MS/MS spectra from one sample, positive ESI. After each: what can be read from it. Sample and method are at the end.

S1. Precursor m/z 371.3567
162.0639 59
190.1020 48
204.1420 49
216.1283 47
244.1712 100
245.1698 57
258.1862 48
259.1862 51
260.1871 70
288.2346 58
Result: Best ion formula, uncertain: C27H45+. What was isolated is the M+2 isotope of that ion. tR 28.0 min.

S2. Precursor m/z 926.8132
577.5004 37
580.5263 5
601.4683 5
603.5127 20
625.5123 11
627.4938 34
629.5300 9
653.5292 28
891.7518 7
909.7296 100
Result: Best ion formula, uncertain: C59H108NO6+. Much of the strong signal is not assigned to this ion. tR 27.9 min.

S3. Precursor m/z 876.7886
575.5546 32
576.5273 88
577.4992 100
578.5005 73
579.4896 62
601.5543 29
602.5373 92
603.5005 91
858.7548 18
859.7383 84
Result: Best ion formula, uncertain: C55H104NO6+. What was isolated is the M+2 isotope of that ion. tR 27.6 min.

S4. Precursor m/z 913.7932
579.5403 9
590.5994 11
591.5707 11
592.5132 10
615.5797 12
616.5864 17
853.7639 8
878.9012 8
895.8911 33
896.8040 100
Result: The ion is C57H105N2O6+. This ion alone may not settle the call. tR 27.4 min.

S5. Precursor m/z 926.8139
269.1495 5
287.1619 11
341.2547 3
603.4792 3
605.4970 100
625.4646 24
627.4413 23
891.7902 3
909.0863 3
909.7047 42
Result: The ion is C59H108NO6+. A better scan would help confirm this. tR 28.0 min.

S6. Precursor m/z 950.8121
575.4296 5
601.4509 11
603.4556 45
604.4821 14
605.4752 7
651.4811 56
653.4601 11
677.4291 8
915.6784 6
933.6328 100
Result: Best ion formula, uncertain: C61H108NO6+. A better scan would help confirm this. Much of the strong signal is not assigned to this ion. tR 27.5 min.

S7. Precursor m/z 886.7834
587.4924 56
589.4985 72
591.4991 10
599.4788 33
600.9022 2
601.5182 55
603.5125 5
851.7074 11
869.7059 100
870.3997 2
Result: The ion is C56H104NO6+. Much of the strong signal is not assigned to this ion. tR 27.4 min.

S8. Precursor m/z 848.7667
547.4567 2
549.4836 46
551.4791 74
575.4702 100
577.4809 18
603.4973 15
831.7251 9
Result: Best ion formula, uncertain: C53H102NO6+. Much of the strong signal is not assigned to this ion. tR 27.7 min.

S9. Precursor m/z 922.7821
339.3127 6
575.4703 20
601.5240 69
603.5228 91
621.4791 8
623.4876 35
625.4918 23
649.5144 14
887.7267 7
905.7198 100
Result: The ion is C59H104NO6+. tR 27.2 min.

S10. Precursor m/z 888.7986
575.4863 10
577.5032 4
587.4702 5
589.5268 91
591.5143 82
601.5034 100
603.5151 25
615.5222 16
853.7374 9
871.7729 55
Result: Precursor loses NH3 to 871.7729. The ion is C56H106NO6+. Likely class: Glycerolipids. A better scan would help confirm this. Estimated probability 0.98. tR 28.0 min.

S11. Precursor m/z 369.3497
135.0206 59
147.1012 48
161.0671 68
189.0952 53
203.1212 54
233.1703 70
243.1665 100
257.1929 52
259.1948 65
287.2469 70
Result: The ion is C27H45+. A better scan would help confirm this. Much of the strong signal is not assigned to this ion. tR 27.8 min.

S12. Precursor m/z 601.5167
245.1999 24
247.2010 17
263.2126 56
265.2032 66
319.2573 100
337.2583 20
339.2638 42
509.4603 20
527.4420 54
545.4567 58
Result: Best ion formula, uncertain: C39H69O4+. A better scan would help confirm this. Much of the strong signal is not assigned to this ion. tR 27.6 min.

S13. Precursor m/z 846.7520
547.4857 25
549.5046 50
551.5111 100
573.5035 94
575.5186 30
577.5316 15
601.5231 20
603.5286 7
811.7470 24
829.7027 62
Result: The ion is C53H100NO6+. A better scan would help confirm this. tR 27.4 min.

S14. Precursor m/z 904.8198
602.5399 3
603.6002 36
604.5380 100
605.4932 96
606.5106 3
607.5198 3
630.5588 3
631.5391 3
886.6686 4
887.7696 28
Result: Best ion formula, uncertain: C57H108NO6+. What was isolated is the M+2 isotope of that ion. tR 28.1 min.

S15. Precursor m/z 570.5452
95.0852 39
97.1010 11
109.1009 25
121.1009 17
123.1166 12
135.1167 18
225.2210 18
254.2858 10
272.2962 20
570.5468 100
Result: By mass alone: 135.1167 C10H15+, 109.1009 C8H13+, 95.0852 C7H11+. tR 27.6 min.

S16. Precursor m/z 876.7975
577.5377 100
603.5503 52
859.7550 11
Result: Best ion formula, uncertain: C55H106NO6+. tR 28.1 min.

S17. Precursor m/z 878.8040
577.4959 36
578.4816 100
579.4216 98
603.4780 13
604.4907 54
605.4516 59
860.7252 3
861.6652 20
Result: Best ion formula, uncertain: C55H106NO6+. What was isolated is the M+2 isotope of that ion. tR 28.0 min.

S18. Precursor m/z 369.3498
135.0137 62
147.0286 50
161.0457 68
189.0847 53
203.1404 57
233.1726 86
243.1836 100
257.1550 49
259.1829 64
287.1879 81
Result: The ion is C27H45+. A better scan would help confirm this. Much of the strong signal is not assigned to this ion. tR 28.1 min.

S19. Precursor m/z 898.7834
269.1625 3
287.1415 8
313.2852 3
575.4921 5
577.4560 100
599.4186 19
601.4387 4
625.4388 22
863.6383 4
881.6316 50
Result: Best ion formula, uncertain: C57H104NO6+. Much of the strong signal is not assigned to this ion. tR 27.5 min.

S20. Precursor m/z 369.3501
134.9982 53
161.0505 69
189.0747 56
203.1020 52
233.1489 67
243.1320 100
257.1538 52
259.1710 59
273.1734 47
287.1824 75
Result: The ion is C27H45+. A better scan would help confirm this. Much of the strong signal is not assigned to this ion. tR 27.5 min.

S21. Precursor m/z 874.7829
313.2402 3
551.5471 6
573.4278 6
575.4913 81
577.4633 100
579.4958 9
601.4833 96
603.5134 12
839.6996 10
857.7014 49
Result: Best ion formula, uncertain: C55H104NO6+. Much of the strong signal is not assigned to this ion. tR 27.9 min.

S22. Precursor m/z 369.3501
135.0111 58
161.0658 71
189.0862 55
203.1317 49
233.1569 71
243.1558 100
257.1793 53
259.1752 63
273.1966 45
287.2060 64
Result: The ion is C27H45+. A better scan would help confirm this. Much of the strong signal is not assigned to this ion. tR 28.0 min.

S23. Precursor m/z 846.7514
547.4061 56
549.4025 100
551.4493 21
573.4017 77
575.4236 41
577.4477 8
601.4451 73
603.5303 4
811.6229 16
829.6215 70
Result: The ion is C53H100NO6+. A better scan would help confirm this. Much of the strong signal is not assigned to this ion. tR 27.2 min.

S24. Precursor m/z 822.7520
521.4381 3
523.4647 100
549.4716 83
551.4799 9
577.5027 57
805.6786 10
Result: Best ion formula, uncertain: C51H100NO6+. A better scan would help confirm this. tR 27.6 min.

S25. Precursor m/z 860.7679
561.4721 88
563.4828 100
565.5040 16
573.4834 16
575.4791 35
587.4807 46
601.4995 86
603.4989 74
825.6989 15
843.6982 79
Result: The ion is C54H102NO6+. Much of the strong signal is not assigned to this ion. tR 27.5 min.

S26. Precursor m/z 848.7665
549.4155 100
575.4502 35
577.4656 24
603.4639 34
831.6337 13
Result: Best ion formula, uncertain: C53H102NO6+. A better scan would help confirm this. Much of the strong signal is not assigned to this ion. tR 27.6 min.

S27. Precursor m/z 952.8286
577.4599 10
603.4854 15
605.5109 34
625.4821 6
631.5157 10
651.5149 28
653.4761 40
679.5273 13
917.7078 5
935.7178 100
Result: Best ion formula, uncertain: C61H110NO6+. Much of the strong signal is not assigned to this ion. tR 27.9 min.

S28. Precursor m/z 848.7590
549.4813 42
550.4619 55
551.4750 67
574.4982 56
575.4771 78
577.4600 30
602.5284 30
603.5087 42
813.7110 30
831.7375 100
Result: Best ion formula, uncertain: C53H100NO6+. What was isolated is the M+2 isotope of that ion. tR 27.3 min.

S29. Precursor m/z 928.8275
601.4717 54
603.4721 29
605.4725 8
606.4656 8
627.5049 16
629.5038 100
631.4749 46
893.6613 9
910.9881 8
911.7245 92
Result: The ion is C59H110NO6+. A better scan would help confirm this. tR 28.1 min.

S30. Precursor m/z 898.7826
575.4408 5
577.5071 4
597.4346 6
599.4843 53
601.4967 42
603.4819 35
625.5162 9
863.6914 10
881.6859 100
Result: Best ion formula, uncertain: C57H104NO6+. A better scan would help confirm this. Much of the strong signal is not assigned to this ion. tR 27.4 min.

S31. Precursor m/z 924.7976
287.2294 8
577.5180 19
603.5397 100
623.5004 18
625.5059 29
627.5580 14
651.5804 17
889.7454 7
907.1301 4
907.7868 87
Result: The ion is C59H106NO6+. A better scan would help confirm this. tR 27.6 min.

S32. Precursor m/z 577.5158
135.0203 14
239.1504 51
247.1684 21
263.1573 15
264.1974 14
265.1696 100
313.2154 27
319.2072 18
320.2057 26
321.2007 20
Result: The ion is C37H69O4+. A better scan would help confirm this. Much of the strong signal is not assigned to this ion. tR 27.7 min.

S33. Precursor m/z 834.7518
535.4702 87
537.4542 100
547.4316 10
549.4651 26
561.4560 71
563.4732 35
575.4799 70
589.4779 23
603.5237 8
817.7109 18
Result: Best ion formula, uncertain: C52H100NO6+. Much of the strong signal is not assigned to this ion. tR 27.4 min.

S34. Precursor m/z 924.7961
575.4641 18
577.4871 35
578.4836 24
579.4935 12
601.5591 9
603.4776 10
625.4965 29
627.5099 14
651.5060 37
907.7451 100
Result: Best ion formula, uncertain: C59H106NO6+. A better scan would help confirm this. Much of the strong signal is not assigned to this ion. tR 27.4 min.

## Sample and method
Sample origin: Homo sapiens
MS platform: LTQ Velos ETD
Clinical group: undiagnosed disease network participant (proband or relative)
Material: blood plasma
Method: LC-MS/MS lipidomics positive mode
Study: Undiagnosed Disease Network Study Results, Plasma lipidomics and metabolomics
